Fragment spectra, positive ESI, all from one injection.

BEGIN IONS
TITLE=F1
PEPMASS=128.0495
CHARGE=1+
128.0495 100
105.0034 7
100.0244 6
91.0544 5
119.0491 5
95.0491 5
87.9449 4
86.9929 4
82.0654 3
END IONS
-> Tentative composition C9H6N+. This ion alone may not settle the call. RT 1.0 min.

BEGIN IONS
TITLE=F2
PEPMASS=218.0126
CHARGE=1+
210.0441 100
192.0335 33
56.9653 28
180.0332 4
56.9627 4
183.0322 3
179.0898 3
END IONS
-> Probably not a sample metabolite as such: calcium adduct ion, CaC9H8NO3+. A better scan would help confirm this. RT 1.4 min.

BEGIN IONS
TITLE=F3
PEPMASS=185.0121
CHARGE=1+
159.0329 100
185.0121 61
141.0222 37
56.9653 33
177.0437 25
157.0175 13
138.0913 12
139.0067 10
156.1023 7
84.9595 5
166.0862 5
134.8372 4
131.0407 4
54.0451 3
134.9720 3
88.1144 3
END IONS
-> Probably not a sample metabolite as such: calcium adduct ion, CaC6H9O4+. RT 0.7 min.

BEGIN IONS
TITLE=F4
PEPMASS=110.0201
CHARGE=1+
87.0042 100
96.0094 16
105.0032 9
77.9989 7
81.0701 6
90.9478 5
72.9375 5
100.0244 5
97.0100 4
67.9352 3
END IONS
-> Probably not a sample metabolite as such: magnesium adduct ion, MgC2H4N3O+. RT 1.2 min.

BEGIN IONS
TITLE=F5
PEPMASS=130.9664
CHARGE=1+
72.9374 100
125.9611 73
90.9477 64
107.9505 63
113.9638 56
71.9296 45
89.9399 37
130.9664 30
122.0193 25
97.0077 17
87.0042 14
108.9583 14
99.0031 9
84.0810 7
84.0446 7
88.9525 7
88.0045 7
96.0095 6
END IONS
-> Reads as inorganic or metal-containing ion. RT 0.7 min.

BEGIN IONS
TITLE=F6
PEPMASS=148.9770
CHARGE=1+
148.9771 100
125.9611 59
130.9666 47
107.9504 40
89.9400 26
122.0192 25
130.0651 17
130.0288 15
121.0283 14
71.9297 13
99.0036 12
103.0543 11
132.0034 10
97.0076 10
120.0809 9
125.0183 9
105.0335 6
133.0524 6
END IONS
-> Reads as inorganic or metal-containing ion. RT 1.0 min.

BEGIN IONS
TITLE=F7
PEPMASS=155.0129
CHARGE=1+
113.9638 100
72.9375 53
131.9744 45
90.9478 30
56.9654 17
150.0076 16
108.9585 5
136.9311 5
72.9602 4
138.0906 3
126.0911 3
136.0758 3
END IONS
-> Reads as inorganic or metal-containing ion. RT 1.4 min.

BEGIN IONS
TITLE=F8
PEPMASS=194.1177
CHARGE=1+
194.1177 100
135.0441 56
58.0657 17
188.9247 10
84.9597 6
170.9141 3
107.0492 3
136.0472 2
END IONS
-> [M]+ of C11H16NO2; best candidate, uncertain: (4-carboxyphenyl)methyl-trimethylazanium, C[N+](C)(C)Cc1ccc(C(=O)O)cc1. RT 1.1 min.
Candidates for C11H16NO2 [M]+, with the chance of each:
  (4-carboxyphenyl)methyl-trimethylazanium, C[N+](C)(C)Cc1ccc(C(=O)O)cc1, p=0.56
  (3-carboxyphenyl)methyl-trimethylazanium, C[N+](C)(C)Cc1cccc(C(=O)O)c1, p=0.06
  something else, p=0.38
Fragment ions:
  194.1177 = C11H16NO2+ (precursor)
  135.0441 = C8H7O2+
  107.0492 = C7H7O+
  58.0657 = C3H8N+

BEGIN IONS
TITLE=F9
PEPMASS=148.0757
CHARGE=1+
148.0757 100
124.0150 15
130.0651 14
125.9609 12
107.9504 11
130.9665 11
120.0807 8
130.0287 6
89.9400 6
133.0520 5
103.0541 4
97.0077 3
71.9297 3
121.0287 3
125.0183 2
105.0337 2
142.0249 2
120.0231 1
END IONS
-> C9H10NO+; most likely C9H9NO as [M+H]+. No structure assigned. RT 0.9 min.

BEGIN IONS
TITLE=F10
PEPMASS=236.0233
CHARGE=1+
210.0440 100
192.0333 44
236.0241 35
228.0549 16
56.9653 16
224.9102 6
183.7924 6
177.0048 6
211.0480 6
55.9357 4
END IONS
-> Probably not a sample metabolite as such: calcium adduct ion, CaC9H10NO4+. RT 1.4 min.

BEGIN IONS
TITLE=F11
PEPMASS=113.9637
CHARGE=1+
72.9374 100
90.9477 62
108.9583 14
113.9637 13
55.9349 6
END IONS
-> Probably not a sample metabolite as such: iron adduct ion, FeC2H4NO+. RT 1.1 min.

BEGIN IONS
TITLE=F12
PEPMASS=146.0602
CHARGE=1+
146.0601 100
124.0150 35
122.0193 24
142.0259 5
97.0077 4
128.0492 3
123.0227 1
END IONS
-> Composition C9H8NO+; not identified further. RT 1.1 min.

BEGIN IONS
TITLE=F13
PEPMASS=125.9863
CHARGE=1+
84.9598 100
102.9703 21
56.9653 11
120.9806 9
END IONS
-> Probably not a sample metabolite as such: calcium adduct ion, CaC3H4NO2+. RT 1.3 min.

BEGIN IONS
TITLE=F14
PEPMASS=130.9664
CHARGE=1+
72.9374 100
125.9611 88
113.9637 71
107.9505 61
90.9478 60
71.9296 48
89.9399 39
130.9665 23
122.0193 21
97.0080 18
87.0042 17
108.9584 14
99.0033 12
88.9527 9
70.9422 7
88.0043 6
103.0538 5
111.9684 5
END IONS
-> Reads as inorganic or metal-containing ion. RT 1.2 min.

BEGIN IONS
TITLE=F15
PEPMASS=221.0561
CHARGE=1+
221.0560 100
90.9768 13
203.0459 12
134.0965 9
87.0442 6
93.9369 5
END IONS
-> Tentative composition C10H9N2O4+. A better scan would help confirm this. RT 1.3 min.

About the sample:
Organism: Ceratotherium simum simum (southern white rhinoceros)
Instrument: Q Exactive
Setting: zoo
Material: feces
Extract: methanol-water (1:1)
Sex: female
Latitude and longitude as deposited: 32.88 N, 117.23 W
Method: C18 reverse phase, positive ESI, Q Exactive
Health: healthy
Data set: SD Zoo - Rhino fecal samples 2019
Tags: Rhino, fecal
